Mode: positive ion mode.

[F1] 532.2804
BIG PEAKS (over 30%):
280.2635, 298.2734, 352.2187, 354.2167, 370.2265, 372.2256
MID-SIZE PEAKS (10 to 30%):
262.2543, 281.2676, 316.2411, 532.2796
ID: Losses from the precursor: C6H12O6 to 352.2187. Elutes at 6.4 min.

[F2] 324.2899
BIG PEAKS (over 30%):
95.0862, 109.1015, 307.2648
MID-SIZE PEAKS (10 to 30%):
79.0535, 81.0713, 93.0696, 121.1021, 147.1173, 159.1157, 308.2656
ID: The ion is C20H38NO2+. Elutes at 7.2 min.

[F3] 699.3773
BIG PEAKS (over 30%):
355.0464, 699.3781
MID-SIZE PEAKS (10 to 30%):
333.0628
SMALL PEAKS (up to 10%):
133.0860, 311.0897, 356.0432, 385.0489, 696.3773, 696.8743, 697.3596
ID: Fragments with one fitting formula: 133.0860 C6H13O3+. Elutes at 4.6 min.

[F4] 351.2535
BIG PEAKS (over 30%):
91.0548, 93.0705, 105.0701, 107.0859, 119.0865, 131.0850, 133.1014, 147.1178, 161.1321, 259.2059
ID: C21H35O4+; most likely C21H34O4 as [M+H]+. No structure assigned. Elutes at 6.5 min.
Peak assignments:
259.2059 C18H27O+
161.1321 C12H17+
147.1178 C11H15+
133.1014 C10H13+
131.0850 C10H11+
119.0865 C9H11+
107.0859 C8H11+
105.0701 C8H9+
93.0705 C7H9+
91.0548 C7H7+

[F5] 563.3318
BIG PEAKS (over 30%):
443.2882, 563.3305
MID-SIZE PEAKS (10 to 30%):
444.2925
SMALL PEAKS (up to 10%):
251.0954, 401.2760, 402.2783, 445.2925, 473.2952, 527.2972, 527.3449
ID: C28H48N2NaO8+; most likely C28H48N2O8 as [M+Na]+. No structure assigned. Elutes at 5.3 min.
Peak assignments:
563.3305 C28H48N2NaO8+ (precursor)
443.2882 C24H40N2NaO4+

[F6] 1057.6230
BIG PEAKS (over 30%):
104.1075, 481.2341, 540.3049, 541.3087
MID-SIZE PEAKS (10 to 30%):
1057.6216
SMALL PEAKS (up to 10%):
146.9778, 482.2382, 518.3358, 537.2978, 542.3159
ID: The ion is C52H96N2NaO14P2+. Another ion of the same compound would help confirm this. Much of the strong signal is not assigned to this ion. Elutes at 6.6 min.

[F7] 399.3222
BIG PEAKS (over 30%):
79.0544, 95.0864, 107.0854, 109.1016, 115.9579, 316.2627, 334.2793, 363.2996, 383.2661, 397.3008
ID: Best ion formula, uncertain: C22H43N2O4+. This spectrum alone may not be enough to confirm it. Elutes at 5.5 min.

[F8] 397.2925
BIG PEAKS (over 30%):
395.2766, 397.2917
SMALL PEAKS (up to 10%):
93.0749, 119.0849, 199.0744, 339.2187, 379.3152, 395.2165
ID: Candidate ion formulas, none certain: C27H41S+, score 0.13. Elutes at 7.4 min.

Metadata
Source given for the study: food metagenome
Mass spectrometer: maXis
Preparation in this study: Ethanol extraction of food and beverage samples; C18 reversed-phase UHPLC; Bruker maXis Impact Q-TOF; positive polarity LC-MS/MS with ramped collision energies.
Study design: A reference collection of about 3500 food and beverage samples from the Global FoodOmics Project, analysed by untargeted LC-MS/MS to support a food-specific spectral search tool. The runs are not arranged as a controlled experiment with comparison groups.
Extract: ethanol
Method: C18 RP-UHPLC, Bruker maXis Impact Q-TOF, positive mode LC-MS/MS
Material: food and beverage
Title: Global Foodomics dataset 3500
